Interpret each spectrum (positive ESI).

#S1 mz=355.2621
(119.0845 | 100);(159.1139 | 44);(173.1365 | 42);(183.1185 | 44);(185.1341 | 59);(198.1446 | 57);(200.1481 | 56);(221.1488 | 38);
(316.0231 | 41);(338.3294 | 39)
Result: Low-mass fragments fit 119.0845 C9H11+. No confident formula. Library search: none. Elutes at 566 s.

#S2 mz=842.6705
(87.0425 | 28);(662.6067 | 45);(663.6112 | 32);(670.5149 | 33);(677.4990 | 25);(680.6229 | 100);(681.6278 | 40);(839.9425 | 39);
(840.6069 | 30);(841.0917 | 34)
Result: Ion formula probably C48H92NO10+. Elutes at 566 s.

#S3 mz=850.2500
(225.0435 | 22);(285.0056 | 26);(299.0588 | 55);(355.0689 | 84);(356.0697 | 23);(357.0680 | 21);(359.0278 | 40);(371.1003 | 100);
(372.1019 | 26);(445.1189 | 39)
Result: Likely siloxane background ion. Elutes at 568 s.

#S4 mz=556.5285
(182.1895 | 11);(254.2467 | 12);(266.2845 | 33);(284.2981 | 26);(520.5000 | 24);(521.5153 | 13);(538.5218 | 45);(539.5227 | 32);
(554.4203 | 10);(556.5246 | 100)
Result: Composition C34H70NO4+; not identified further. A better scan would help confirm this. Elutes at 568 s.

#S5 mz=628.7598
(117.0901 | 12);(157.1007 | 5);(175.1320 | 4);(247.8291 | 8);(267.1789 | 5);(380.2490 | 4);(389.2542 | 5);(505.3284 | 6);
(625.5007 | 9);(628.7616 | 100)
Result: Likely inorganic or metal-containing ion. A better scan would help confirm this. Elutes at 570 s.

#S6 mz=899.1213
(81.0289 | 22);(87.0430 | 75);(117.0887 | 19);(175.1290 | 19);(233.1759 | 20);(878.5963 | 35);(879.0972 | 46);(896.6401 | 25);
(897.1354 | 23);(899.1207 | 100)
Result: Low-mass fragments fit 87.0430 C4H7O2+. No confident formula. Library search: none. Elutes at 570 s.

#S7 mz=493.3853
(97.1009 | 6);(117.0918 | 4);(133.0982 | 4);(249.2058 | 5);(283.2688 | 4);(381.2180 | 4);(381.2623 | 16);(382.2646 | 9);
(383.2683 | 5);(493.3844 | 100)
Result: Ion formula probably C28H54NaO5+. A better scan would help confirm this. Elutes at 570 s.

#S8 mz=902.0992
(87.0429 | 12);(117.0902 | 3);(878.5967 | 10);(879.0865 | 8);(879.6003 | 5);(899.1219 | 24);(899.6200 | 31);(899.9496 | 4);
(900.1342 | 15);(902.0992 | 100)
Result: Low-mass fragments fit 117.0902 C6H13O2+, 87.0429 C4H7O2+. No confident formula. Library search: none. Elutes at 572 s.

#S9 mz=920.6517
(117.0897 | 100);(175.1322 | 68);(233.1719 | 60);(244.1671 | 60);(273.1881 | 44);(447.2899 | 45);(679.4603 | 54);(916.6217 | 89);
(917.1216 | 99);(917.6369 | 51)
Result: No confident formula. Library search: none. Elutes at 572 s.

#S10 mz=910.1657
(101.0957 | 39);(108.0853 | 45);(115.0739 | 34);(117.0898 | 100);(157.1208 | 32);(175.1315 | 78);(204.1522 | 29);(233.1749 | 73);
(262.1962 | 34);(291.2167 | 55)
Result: Low-mass fragments fit 101.0957 C6H13O+. No confident formula. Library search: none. Elutes at 576 s.

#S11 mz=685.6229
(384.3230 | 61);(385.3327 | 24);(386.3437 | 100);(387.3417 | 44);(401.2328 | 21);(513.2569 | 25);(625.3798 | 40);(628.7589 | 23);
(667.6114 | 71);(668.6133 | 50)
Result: Ion formula probably C44H81N2O3+. Elutes at 576 s.

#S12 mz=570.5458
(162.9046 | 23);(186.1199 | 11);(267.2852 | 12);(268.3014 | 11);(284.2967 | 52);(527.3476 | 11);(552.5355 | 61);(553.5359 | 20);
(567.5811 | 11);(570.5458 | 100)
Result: Ion formula probably C35H72NO4+. Elutes at 577 s.

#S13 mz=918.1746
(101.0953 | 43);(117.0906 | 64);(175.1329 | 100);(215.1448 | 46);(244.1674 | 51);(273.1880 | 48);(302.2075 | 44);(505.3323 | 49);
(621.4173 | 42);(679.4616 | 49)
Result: Low-mass fragments fit 117.0906 C6H13O2+, 101.0953 C6H13O+. No confident formula. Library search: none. Elutes at 578 s.

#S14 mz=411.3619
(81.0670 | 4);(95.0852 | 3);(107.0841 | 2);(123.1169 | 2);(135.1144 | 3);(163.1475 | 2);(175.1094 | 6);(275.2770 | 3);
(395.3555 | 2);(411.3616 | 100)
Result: Ion formula probably C29H47O+. Elutes at 579 s.

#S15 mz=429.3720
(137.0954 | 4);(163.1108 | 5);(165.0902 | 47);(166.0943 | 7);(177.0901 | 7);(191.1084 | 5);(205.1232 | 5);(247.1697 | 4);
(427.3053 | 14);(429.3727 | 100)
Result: Composition C29H49O2+; not identified further. A better scan would help confirm this. Elutes at 580 s.
Peaks: 137.0954 = C9H13O+; 163.1108 = C11H15O+; 165.0902 = C10H13O2+; 177.0901 = C11H13O2+; 429.3727 = C29H49O2+ (precursor)

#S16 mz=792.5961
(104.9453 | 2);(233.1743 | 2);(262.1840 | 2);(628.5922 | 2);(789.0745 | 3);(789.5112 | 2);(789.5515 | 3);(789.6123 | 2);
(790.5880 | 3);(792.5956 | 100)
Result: Composition C44H83NNaO9+; not identified further. Another ion of the same compound would help confirm this. Elutes at 581 s.

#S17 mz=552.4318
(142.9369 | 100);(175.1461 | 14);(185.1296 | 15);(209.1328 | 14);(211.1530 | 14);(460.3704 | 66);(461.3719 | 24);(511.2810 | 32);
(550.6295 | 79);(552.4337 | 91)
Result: No confident formula. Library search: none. Elutes at 586 s.

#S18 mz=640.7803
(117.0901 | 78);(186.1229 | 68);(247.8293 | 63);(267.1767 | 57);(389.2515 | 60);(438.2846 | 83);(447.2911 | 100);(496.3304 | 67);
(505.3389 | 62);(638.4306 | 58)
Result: Low-mass fragments fit 117.0901 C6H13O2+. No confident formula. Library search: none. Elutes at 588 s.

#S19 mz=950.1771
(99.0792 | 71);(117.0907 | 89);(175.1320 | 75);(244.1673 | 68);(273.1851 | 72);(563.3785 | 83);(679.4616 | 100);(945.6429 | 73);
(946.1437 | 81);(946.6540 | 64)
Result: Low-mass fragments fit 117.0907 C6H13O2+. No confident formula. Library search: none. Elutes at 588 s.

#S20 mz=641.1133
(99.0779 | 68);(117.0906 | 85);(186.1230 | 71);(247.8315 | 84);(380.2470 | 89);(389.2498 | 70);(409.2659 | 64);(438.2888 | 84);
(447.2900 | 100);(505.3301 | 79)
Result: Ion formula probably C30H25O16+. A better scan would help confirm this. Much of the strong signal is not assigned to this ion. Elutes at 589 s.

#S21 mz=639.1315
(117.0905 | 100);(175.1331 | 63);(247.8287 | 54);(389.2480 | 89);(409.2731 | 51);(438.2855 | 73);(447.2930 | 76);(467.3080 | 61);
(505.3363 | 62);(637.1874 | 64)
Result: Low-mass fragments fit 117.0905 C6H13O2+. No confident formula. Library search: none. Elutes at 590 s.

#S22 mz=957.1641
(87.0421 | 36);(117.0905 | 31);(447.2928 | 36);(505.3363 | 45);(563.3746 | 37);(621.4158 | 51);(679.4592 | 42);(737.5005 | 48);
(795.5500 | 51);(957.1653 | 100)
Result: Low-mass fragments fit 117.0905 C6H13O2+. No confident formula. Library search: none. Elutes at 591 s.

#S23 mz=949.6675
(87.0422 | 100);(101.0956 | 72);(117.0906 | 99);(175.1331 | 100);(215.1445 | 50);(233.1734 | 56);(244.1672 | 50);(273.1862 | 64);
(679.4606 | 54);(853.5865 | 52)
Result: Low-mass fragments fit 117.0906 C6H13O2+, 101.0956 C6H13O+. No confident formula. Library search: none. Elutes at 592 s.

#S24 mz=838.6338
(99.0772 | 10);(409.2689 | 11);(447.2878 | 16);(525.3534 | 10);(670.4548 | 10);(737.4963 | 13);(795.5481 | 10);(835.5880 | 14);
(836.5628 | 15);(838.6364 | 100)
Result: Composition C46H89NNaO10+; not identified further. Another ion of the same compound would help confirm this. Elutes at 592 s.

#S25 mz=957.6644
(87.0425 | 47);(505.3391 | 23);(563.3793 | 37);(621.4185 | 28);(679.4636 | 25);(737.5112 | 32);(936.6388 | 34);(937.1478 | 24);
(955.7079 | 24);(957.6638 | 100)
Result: No confident formula. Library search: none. Elutes at 594 s.

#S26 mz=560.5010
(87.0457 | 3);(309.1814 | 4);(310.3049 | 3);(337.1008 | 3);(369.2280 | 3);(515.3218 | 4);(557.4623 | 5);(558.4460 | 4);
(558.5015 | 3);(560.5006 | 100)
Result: Ion formula probably C36H66NO3+. A better scan would help confirm this. Elutes at 595 s.

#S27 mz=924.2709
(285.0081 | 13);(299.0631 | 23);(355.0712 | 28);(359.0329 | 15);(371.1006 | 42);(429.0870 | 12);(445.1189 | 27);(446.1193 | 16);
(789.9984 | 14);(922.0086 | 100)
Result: Likely siloxane background ion. A better scan would help confirm this. Elutes at 595 s.

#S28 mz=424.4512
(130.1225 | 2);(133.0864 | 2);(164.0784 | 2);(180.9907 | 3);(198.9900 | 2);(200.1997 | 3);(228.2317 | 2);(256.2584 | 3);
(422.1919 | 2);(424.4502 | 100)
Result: Ion formula probably C28H58NO+. A better scan would help confirm this. Elutes at 596 s.

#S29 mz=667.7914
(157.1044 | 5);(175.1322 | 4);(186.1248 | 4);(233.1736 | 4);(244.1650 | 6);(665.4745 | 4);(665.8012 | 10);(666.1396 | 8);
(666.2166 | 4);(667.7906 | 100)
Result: Likely inorganic or metal-containing ion. A better scan would help confirm this. Elutes at 596 s.

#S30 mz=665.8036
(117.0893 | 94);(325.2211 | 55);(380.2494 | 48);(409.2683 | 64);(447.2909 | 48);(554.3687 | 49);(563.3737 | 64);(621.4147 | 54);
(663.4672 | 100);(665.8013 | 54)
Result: Likely inorganic or metal-containing ion. A better scan would help confirm this. Elutes at 598 s.

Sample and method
Source: Homo sapiens
MS platform: maXis
Material: feces
Data set: Danone fermentation study
Keywords: fecal, fermentation, fermented foods
